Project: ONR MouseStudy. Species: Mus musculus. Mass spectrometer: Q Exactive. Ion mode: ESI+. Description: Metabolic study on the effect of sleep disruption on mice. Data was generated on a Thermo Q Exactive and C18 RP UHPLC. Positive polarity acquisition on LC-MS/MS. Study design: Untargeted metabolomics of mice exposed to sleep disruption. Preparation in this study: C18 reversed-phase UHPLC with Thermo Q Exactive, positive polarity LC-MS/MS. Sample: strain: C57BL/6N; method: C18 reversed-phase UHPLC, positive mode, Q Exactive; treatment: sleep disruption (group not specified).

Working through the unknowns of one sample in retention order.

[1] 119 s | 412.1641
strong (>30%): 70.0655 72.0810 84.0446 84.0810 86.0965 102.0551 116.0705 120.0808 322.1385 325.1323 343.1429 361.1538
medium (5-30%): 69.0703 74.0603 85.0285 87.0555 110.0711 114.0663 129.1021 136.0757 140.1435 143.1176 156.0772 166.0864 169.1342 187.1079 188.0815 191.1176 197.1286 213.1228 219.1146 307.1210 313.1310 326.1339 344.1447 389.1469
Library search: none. No confident formula. By mass alone: 169.1342 C9H17N2O+, 140.1435 C9H18N+, 120.0808 C8H10N+, 116.0705 C5H10NO2+, 102.0551 C4H8NO2+, 87.0555 C3H7N2O+, 86.0965 C5H12N+, 85.0285 C4H5O2+, 84.0810 C5H10N+, 84.0446 C4H6NO+, 74.0603 C3H8NO+, 72.0810 C4H10N+, 70.0655 C4H8N+, 69.0703 C5H9+.

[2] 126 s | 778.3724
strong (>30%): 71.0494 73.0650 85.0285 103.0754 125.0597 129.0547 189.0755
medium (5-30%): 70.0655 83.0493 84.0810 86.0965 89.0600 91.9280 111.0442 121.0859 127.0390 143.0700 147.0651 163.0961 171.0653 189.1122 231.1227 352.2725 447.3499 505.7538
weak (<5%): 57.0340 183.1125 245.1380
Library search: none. No confident formula. By mass alone: 121.0859 C5H13O3+, 89.0600 C4H9O2+, 86.0965 C5H12N+, 85.0285 C4H5O2+, 84.0810 C5H10N+, 70.0655 C4H8N+.

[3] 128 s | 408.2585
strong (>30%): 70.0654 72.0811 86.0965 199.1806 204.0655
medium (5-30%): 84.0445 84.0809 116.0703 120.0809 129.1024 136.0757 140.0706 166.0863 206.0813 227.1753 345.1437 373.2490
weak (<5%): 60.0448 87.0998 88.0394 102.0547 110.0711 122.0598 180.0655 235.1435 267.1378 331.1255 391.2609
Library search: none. No confident formula. By mass alone: 120.0809 C8H10N+, 116.0703 C5H10NO2+, 86.0965 C5H12N+, 84.0809 C5H10N+, 84.0445 C4H6NO+, 72.0811 C4H10N+, 70.0654 C4H8N+.

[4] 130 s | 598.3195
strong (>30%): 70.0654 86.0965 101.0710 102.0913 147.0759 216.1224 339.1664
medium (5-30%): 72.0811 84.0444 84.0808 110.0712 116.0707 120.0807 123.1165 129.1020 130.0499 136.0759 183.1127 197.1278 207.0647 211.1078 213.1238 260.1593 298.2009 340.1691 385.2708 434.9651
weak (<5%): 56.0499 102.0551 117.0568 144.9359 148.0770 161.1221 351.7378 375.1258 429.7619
Likely formula C26H43N7O9 ([M+H]+, ion C26H44N7O9+). Estimated probability 0.77.
Structure candidates for C26H43N7O9 [M+H]+, most likely first: CC(C)CC(NC(=O)C(CCC(N)=O)NC(=O)C(NC(=O)C1CCC(=O)N1)C(C)C)C(=O)NC(CCC(N)=O)C(=O)O (in silico) 10%; not listed 90%
Assigned peaks: 70.0654: C4H8N+; 72.0811: C4H10N+; 84.0444: C4H6NO+; 84.0808: C5H10N+; 86.0965: C5H12N+; 101.0710: C4H9N2O+; 102.0551: C4H8NO2+; 102.0913: C5H12NO+; 110.0712: C5H8N3+; 116.0707: C5H10NO2+; 120.0807: C8H10N+; 123.1165: C9H15+; 129.1020: C6H13N2O+; 130.0499: C5H8NO3+; 136.0759: C8H10NO+; 147.0759: C5H11N2O3+; 183.1127: C9H15N2O2+; 197.1278: C10H17N2O2+; 207.0647: C11H11O4+; 211.1078: C10H15N2O3+; 213.1238: C10H17N2O3+; 216.1224: C10H18NO4+; 375.1258: C12H19N6O8+

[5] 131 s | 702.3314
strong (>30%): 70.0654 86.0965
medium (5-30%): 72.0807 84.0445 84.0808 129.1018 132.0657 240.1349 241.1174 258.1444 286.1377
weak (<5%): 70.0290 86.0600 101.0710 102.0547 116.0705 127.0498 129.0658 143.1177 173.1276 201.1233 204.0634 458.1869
Likely formula C29H47N7O13 ([M+H]+, ion C29H48N7O13+). This scan alone may not settle the call. Estimated probability 0.90.
Assigned peaks: 70.0654: C4H8N+; 72.0807: C4H10N+; 84.0445: C4H6NO+; 84.0808: C5H10N+; 86.0600: C4H8NO+; 86.0965: C5H12N+; 101.0710: C4H9N2O+; 102.0547: C4H8NO2+; 116.0705: C5H10NO2+; 127.0498: C5H7N2O2+; 129.0658: C5H9N2O2+; 129.1018: C6H13N2O+; 132.0657: C5H10NO3+; 240.1349: C11H18N3O3+; 241.1174: C11H17N2O4+

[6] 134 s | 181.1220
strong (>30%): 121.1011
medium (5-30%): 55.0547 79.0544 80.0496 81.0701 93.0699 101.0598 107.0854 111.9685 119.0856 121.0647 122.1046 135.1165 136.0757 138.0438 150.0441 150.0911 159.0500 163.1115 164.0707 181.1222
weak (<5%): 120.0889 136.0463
Likely formula C11H16O2 ([M+H]+, ion C11H17O2+). Estimated probability 0.75.
Structure candidates for C11H16O2 [M+H]+, most likely first: Dihydroactinidiolide, CC1(C)CCCC2(C)OC(=O)C=C12 22%; methyl 2-(6,6-dimethylcyclohexa-1,3-dien-1-yl)acetate, COC(=O)CC1=CC=CCC1(C)C 9%; COC(=O)C12CC=CC1C(C)CC2 3%; not listed 66%
Assigned peaks: 55.0547: C4H7+; 79.0544: C6H7+; 81.0701: C6H9+; 93.0699: C7H9+ loss of C4H8O2; 101.0598: C5H9O2+ loss of C6H8; 107.0854: C8H11+ loss of C3H6O2; 119.0856: C9H11+ loss of C2H6O2; 121.0647: C8H9O+ loss of C3H8O; 121.1011: C9H13+ loss of C2H4O2; 135.1165: C10H15+ loss of CH2O2; 163.1115: C11H15O+ loss of H2O; 181.1222: C11H17O2+ (precursor)

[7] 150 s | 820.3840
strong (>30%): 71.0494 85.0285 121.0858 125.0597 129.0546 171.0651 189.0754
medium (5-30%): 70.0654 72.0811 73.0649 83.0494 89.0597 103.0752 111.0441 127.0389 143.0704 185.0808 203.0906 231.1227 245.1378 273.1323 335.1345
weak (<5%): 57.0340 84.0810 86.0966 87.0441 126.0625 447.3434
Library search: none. No confident formula. By mass alone: 121.0858 C5H13O3+, 89.0597 C4H9O2+, 85.0285 C4H5O2+, 72.0811 C4H10N+, 70.0654 C4H8N+.

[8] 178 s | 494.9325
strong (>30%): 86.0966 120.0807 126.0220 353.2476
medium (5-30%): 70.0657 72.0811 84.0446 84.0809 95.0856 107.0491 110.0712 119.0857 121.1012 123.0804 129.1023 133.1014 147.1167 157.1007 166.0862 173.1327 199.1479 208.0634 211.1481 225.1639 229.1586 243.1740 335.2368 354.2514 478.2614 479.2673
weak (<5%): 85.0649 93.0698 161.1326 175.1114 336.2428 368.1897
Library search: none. No confident formula. By mass alone: 173.1327 C13H17+, 157.1007 C12H13+, 147.1167 C11H15+, 133.1014 C10H13+, 121.1012 C9H13+, 120.0807 C8H10N+, 119.0857 C9H11+, 95.0856 C7H11+, 86.0966 C5H12N+, 84.0809 C5H10N+, 84.0446 C4H6NO+, 72.0811 C4H10N+, 70.0657 C4H8N+.

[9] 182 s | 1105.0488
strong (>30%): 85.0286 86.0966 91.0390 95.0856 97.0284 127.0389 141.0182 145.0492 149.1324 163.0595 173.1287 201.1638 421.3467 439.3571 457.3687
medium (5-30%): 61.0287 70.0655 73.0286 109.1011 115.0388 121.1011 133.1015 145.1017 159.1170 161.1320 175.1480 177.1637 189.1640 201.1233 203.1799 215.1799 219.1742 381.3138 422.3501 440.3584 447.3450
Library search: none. No confident formula. By mass alone: 161.1320 C12H17+, 159.1170 C12H15+, 149.1324 C11H17+, 145.1017 C11H13+, 133.1015 C10H13+, 121.1011 C9H13+, 115.0388 C5H7O3+, 109.1011 C8H13+, 95.0856 C7H11+, 91.0390 C3H7O3+, 86.0966 C5H12N+, 85.0286 C4H5O2+, 73.0286 C3H5O2+, 70.0655 C4H8N+, 61.0287 C2H5O2+.

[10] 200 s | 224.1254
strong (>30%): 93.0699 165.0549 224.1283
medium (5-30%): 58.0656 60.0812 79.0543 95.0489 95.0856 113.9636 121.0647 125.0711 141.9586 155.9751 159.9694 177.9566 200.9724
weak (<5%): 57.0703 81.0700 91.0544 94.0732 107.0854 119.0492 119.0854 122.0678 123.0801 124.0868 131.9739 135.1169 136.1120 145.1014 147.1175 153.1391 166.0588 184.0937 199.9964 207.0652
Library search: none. No confident formula. By mass alone: 95.0856 C7H11+, 81.0700 C6H9+, 60.0812 C3H10N+, 58.0656 C3H8N+.

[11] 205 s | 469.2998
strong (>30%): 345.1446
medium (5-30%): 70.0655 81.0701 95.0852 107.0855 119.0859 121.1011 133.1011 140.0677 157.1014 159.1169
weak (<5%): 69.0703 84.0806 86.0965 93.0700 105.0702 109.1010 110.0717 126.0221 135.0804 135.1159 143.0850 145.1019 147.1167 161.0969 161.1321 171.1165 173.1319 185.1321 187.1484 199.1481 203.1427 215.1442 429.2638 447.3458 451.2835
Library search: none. No confident formula. By mass alone: 159.1169 C12H15+, 157.1014 C12H13+, 133.1011 C10H13+, 121.1011 C9H13+, 119.0859 C9H11+, 107.0855 C8H11+, 95.0852 C7H11+, 81.0701 C6H9+, 70.0655 C4H8N+.

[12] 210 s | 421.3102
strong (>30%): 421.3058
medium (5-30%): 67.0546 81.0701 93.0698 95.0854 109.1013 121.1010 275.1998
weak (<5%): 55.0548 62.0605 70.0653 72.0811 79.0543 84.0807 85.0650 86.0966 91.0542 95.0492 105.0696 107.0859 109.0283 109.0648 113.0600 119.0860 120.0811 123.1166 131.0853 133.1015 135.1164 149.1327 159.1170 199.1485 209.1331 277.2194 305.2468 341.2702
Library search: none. No confident formula. By mass alone: 159.1170 C12H15+, 149.1327 C11H17+, 135.1164 C10H15+, 133.1015 C10H13+, 131.0853 C10H11+, 123.1166 C9H15+, 121.1010 C9H13+, 120.0811 C8H10N+, 119.0860 C9H11+, 109.1013 C8H13+, 107.0859 C8H11+, 105.0696 C8H9+, 95.0854 C7H11+, 93.0698 C7H9+, 91.0542 C7H7+, 86.0966 C5H12N+, 84.0807 C5H10N+, 81.0701 C6H9+, 79.0543 C6H7+, 72.0811 C4H10N+, 70.0653 C4H8N+, 67.0546 C5H7+, 62.0605 C2H8NO+, 55.0548 C4H7+.

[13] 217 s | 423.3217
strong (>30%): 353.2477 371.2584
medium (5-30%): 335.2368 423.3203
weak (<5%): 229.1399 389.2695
Ion formula C24H43N2O4+; adduct and structure open. Another ion of the same compound would help confirm this. Some main peaks are unassigned, so the spectrum may be mixed.

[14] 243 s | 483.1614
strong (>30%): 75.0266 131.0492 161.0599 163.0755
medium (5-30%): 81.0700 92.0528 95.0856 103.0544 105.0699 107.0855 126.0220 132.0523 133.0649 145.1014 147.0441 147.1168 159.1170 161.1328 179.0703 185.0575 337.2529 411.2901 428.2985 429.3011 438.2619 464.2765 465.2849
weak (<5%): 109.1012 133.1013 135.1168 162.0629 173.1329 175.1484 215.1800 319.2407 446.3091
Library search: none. No confident formula. By mass alone: 161.1328 C12H17+, 159.1170 C12H15+, 147.1168 C11H15+, 145.1014 C11H13+, 107.0855 C8H11+, 105.0699 C8H9+, 103.0544 C8H7+, 95.0856 C7H11+, 81.0700 C6H9+.

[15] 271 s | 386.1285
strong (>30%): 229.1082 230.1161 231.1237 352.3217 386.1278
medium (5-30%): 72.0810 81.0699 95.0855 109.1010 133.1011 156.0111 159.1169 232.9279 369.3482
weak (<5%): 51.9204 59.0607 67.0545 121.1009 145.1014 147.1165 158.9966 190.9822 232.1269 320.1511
Best ion formula, uncertain: C18H20N5O3S+. Estimated probability 0.75.
Assigned peaks: 59.0607: C2H7N2+; 67.0545: C5H7+; 72.0810: C4H10N+; 81.0699: C6H9+; 95.0855: C7H11+; 109.1010: C8H13+; 121.1009: C9H13+; 133.1011: C10H13+; 145.1014: C11H13+; 147.1165: C11H15+; 156.0111: C6H6NO2S+; 159.1169: C12H15+; 229.1082: C12H13N4O+; 231.1237: C12H15N4O+; 320.1511: C18H18N5O+ loss of H2O2S; 386.1278: C18H20N5O3S+ (precursor)

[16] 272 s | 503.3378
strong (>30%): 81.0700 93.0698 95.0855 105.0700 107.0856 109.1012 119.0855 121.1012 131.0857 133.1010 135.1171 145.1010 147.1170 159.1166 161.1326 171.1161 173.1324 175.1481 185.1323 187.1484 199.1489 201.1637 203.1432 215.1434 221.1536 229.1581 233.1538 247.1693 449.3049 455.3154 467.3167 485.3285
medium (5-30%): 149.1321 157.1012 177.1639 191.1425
Likely formula C30H46O6 ([M+H]+, ion C30H47O6+). This scan alone may not settle the call. Estimated probability 0.87.
Assigned peaks: 81.0700: C6H9+; 93.0698: C7H9+; 95.0855: C7H11+; 105.0700: C8H9+; 107.0856: C8H11+; 109.1012: C8H13+; 119.0855: C9H11+; 121.1012: C9H13+; 131.0857: C10H11+; 133.1010: C10H13+; 135.1171: C10H15+; 145.1010: C11H13+; 147.1170: C11H15+; 149.1321: C11H17+; 157.1012: C12H13+; 159.1166: C12H15+; 161.1326: C12H17+; 171.1161: C13H15+; 173.1324: C13H17+; 175.1481: C13H19+; 177.1639: C13H21+; 185.1323: C14H17+; 187.1484: C14H19+; 191.1425: C13H19O+; 199.1489: C15H19+; 201.1637: C15H21+; 203.1432: C14H19O+; 215.1434: C15H19O+; 221.1536: C14H21O2+; 229.1581: C16H21O+; 233.1538: C15H21O2+; 247.1693: C16H23O2+; 449.3049: C30H41O3+ loss of 3 H2O; 455.3154: C29H43O4+ loss of CH4O2; 467.3167: C30H43O4+ loss of 2 H2O; 485.3285: C30H45O5+ loss of H2O

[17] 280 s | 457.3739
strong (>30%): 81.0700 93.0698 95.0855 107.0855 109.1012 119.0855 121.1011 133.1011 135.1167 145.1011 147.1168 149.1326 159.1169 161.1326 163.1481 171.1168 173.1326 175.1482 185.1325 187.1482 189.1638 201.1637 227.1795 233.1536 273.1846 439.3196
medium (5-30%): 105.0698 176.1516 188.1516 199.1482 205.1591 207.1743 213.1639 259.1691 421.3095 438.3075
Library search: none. Ranked ion formulas (unconfirmed): C24H49N4O4+ 0.16. By mass alone: 173.1326 C13H17+, 171.1168 C13H15+, 163.1481 C12H19+, 161.1326 C12H17+, 159.1169 C12H15+, 149.1326 C11H17+, 147.1168 C11H15+, 145.1011 C11H13+, 135.1167 C10H15+, 133.1011 C10H13+, 121.1011 C9H13+, 119.0855 C9H11+, 109.1012 C8H13+, 107.0855 C8H11+, 105.0698 C8H9+, 95.0855 C7H11+, 93.0698 C7H9+, 81.0700 C6H9+.
